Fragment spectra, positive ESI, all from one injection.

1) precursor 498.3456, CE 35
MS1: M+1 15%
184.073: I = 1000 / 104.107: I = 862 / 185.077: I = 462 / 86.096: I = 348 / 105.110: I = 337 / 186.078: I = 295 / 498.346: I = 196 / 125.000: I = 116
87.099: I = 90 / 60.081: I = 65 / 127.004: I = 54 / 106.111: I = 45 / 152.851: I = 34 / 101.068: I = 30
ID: By mass alone: 104.107 C5H14NO+, 86.096 C5H12N+, 60.081 C3H10N+. Commonly read as 104.107 (choline), though other structures fit. Observed at 5.0 min.

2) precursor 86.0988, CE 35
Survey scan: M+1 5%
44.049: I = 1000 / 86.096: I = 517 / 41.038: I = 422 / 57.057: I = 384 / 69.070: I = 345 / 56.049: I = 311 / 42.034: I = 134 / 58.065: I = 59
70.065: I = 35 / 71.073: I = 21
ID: No confident match or formula. Observed at 6.8 min.

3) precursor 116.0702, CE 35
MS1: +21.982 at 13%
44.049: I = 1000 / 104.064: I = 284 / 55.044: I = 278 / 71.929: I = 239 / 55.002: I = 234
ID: Tentative composition C5H10NO2+. Some main peaks are unassigned, so the spectrum may be mixed. Observed at 4.3 min.

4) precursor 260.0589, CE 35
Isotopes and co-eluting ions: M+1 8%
145.064: I = 1000 / 180.101: I = 969 C10H14NO2+ (loss of SO3) / 117.069: I = 879 C9H9+ (loss of CH5NO5S) / 163.075: I = 726 C10H11O2+ (loss of H3NO3S) / 151.075: I = 503 C9H11O2+ (loss of CH3NO3S) / 260.058: I = 264 precursor / 100.075: I = 259 C5H10NO+ (loss of C5H4O4S) / 137.059: I = 145 C8H9O2+ (loss of C2H5NO3S)
115.054: I = 120 C9H7+ (loss of CH7NO5S) / 119.068: I = 92 / 95.049: I = 88 C6H7O+ (loss of C4H7NO4S) / 53.010: I = 80 / 105.070: I = 78 C8H9+ (loss of C2H5NO5S) / 81.070: I = 77 C6H9+ (loss of C4H5NO5S)
ID: Tentative composition C10H14NO5S+. Confidence 0.79. Observed at 3.8 min.

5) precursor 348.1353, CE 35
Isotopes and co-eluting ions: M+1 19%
261.103: I = 1000 C14H14FN2O2+ (loss of C3H5NO2) / 348.135: I = 605 precursor / 304.145: I = 486 C16H19FN3O2+ (loss of CO2) / 70.065: I = 172 C4H8N+ / 221.072: I = 152 C11H10FN2O2+ (loss of C6H9NO2) / 284.139: I = 127 / 219.056: I = 109 C11H8FN2O2+ (loss of C6H11NO2) / 247.087: I = 70 C13H12FN2O2+ (loss of C4H7NO2)
179.037: I = 67 / 59.060: I = 67 C2H7N2+ / 255.099: I = 56 / 234.079: I = 51 / 127.108: I = 51 / 205.077: I = 50 C11H10FN2O+ (loss of C6H9NO3)
ID: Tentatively Ofloxacin impurity e, CC1COc2c(N3CCNCC3)c(F)cc3c(=O)c(C(=O)O)cn1c23 or a related isomer (C17H18FN3O4, [M+H]+). Class: Quinolines and derivatives. Confidence 0.52. Observed at 5.3 min.
Possible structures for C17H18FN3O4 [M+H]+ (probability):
  0.44 Ofloxacin impurity e, CC1COc2c(N3CCNCC3)c(F)cc3c(=O)c(C(=O)O)cn1c23
  0.56 other

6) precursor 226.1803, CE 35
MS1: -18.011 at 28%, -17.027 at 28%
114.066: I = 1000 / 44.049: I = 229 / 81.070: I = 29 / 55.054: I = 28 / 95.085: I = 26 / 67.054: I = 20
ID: Ion formula C13H24NO2+; adduct and structure open. A better scan would help confirm this. Some main peaks are unassigned, so the spectrum may be mixed. Observed at 4.0 min.

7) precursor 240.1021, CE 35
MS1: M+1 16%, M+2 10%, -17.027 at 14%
119.073: I = 1000 C8H9N+• / 118.065: I = 341 C8H8N+ (loss of C7H6O2) / 116.972: I = 216 / 98.961: I = 103 / 157.974: I = 98 / 91.054: I = 94 C7H7+ (loss of C8H7NO2) / 240.102: I = 76 precursor / 73.028: I = 60 C3H5O2+ (loss of C12H9N)
175.985: I = 56 / 45.033: I = 50 C2H5O+ (loss of C13H9NO) / 134.958: I = 48 / 57.934: I = 45 / 98.975: I = 32 / 131.995: I = 32
ID: Tentative composition C15H14NO2+. Confidence 0.52. Observed at 6.7 min.

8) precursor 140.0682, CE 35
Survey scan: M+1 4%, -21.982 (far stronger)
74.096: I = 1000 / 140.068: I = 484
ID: Ion formula C5H11NNaO2+; adduct and structure open. Another ion of the same compound would help confirm this. Some main peaks are unassigned, so the spectrum may be mixed. Observed at 6.7 min.

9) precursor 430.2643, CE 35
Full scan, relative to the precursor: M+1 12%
103.039: I = 1000 C4H7O3+ / 89.059: I = 328 C4H9O2+ / 133.085: I = 170 C6H13O3+ / 59.049: I = 142 C3H7O+ / 147.065: I = 111 C6H11O4+ / 87.044: I = 95 C4H7O2+ / 103.075: I = 88 C5H11O2+ / 117.054: I = 75 C5H9O3+
147.101: I = 46 C7H15O3+ / 59.060: I = 44 / 191.127: I = 39 / 119.070: I = 28 / 161.116: I = 27 / 85.028: I = 26
ID: [M+NH4]+ of C18H36O10; best candidate, uncertain: CCOC(=O)COCCOCCOCCOCCOCCOCCOCCO. Class: Carboxylic acids and derivatives. Confidence 0.66. Observed at 5.9 min.
Possible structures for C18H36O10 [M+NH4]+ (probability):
  0.66 CCOC(=O)COCCOCCOCCOCCOCCOCCOCCO
  0.05 COC(=O)CCOCCOCCOCCOCCOCCOCCOCCO
  0.29 other

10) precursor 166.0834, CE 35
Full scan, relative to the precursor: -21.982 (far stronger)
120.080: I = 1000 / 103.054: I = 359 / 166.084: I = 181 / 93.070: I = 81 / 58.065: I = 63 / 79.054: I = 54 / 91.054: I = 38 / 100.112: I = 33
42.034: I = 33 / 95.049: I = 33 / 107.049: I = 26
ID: By mass alone: 58.065 C3H8N+. Observed at 6.6 min.

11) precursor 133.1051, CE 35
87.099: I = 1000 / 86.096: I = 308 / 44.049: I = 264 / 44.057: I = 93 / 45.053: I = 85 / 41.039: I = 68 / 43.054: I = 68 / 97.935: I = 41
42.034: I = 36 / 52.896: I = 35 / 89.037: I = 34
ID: Ion formula C6H14NO2+; adduct and structure open. What was isolated is the M+1 isotope of that ion. Observed at 6.6 min.

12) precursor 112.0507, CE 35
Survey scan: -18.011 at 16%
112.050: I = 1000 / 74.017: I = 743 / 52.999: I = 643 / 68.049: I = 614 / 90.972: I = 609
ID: Tentative composition C4H6N3O+. Observed at 4.3 min.

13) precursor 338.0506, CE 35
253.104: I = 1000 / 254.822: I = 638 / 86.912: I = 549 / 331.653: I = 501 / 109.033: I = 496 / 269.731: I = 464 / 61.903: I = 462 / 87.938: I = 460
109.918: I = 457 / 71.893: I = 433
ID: Likely inorganic or metal-containing ion. Confidence 0.65. Observed at 5.9 min.

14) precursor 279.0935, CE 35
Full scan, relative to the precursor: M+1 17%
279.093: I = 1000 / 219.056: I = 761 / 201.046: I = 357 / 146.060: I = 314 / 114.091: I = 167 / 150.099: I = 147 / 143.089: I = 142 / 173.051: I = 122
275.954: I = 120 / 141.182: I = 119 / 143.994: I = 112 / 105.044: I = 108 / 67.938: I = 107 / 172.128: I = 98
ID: Tentative composition C18H16OP+. Some main peaks are unassigned, so the spectrum may be mixed. Observed at 6.4 min.

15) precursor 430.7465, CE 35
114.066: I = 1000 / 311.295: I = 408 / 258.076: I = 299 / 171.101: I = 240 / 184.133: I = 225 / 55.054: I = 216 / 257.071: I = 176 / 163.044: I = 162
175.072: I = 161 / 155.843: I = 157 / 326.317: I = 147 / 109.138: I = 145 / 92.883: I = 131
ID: By mass alone: 171.101 C9H15O3+, 114.066 C4H8N3O+, 55.054 C4H7+. Observed at 4.2 min.

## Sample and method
Source: Homo sapiens
Acquired on: Thermo Orbitrap Fusion Lumos Tribrid
Method: HILIC positive
Material: bone marrow serum
Time: day 28 after CAR T infusion
Treatment: CD19 CAR T cell therapy
Clinical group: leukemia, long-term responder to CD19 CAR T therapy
Run details: sample source: Bone marrow serum
Project: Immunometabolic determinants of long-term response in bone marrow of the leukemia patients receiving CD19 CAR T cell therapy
